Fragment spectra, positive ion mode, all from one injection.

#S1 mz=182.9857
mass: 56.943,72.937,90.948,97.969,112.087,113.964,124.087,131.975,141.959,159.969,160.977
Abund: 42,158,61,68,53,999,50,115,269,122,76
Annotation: Reads as inorganic or metal-containing ion. Retention time: 392 s.

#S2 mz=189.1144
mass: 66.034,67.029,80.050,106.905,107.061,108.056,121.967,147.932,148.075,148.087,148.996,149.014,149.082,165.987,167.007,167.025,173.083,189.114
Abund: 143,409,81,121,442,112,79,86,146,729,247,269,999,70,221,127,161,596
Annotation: Tentative composition C10H13N4+. Retention time: 392 s.
Peak formulas, by exact mass: 66.034 C4H4N+; 67.029 C3H3N2+; 80.050 C5H6N+; 107.061 C6H7N2+ loss of C4H6N2; 108.056 C5H6N3+ loss of C5H7N; 148.087 C8H10N3+ loss of C2H3N; 149.082 C7H9N4+ loss of C3H4; 173.083 C9H9N4+ loss of CH4; 189.114 precursor

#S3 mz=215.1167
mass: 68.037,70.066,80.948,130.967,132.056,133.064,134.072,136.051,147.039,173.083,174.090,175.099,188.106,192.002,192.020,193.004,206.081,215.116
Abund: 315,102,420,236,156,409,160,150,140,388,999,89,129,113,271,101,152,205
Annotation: Neutral losses: HCN to 188.106. By mass alone: 70.066 C4H8N+. Retention time: 392 s.

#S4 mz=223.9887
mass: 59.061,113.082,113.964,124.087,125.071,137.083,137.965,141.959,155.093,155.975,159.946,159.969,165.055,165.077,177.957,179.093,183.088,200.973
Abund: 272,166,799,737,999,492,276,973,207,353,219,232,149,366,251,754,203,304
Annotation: Reads as inorganic or metal-containing ion. This scan alone may not settle the call. Retention time: 395 s.

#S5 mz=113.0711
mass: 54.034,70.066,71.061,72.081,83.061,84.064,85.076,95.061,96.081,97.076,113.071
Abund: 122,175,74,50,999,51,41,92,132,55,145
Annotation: Ion C5H9N2O+, likely [M+H]+ of C5H8N2O; structure open. Retention time: 398 s.
Peak formulas, by exact mass: 54.034 C3H4N+ loss of C2H5NO; 70.066 C4H8N+ loss of HNCO; 71.061 C3H7N2+ loss of C2H2O; 83.061 C4H7N2+ loss of CH2O; 85.076 C4H9N2+ loss of CO; 95.061 C5H7N2+ loss of H2O; 113.071 precursor

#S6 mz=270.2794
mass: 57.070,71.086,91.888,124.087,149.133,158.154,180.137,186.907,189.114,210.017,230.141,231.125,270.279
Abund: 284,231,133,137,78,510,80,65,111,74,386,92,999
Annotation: Ion C17H36NO+, likely [M+H]+ of C17H35NO; structure open. Retention time: 397 s.

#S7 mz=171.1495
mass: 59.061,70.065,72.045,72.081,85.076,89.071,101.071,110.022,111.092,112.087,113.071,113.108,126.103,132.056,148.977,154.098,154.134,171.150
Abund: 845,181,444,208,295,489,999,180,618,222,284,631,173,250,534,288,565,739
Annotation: Ion C9H19N2O+, likely [M+H]+ of C9H18N2O; structure open. Retention time: 394 s.
Peak formulas, by exact mass: 59.061 C2H7N2+; 70.065 C4H8N+; 72.045 C3H6NO+ loss of C6H13N; 72.081 C4H10N+ loss of C5H9NO; 85.076 C4H9N2+ loss of C5H10O; 89.071 C3H9N2O+ loss of C6H10; 101.071 C4H9N2O+ loss of C5H10; 111.092 C6H11N2+ loss of C3H8O; 113.071 C5H9N2O+ loss of C4H10; 113.108 C6H13N2+ loss of C3H6O; 171.150 precursor

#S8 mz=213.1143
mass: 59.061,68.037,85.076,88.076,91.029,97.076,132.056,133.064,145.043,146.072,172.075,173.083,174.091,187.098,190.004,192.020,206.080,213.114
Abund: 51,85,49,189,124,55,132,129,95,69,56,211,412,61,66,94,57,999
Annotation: Ranked ion formulas (unconfirmed): C12H13N4+ (71% of fragment height). If right, neutral C12H12N4, [M+H]+. If C12H13N4+: fragments: 187.098 C10H11N4+, 173.083 C9H9N4+, 146.072 C8H8N3+, 132.056 C7H6N3+, 97.076 C5H9N2+, 91.029 C5H3N2+, 85.076 C4H9N2+, 59.061 C2H7N2+. Retention time: 396 s.

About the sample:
Mass spectrometer: Q Exactive
Method: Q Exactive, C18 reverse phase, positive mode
Run type: blank
Dataset: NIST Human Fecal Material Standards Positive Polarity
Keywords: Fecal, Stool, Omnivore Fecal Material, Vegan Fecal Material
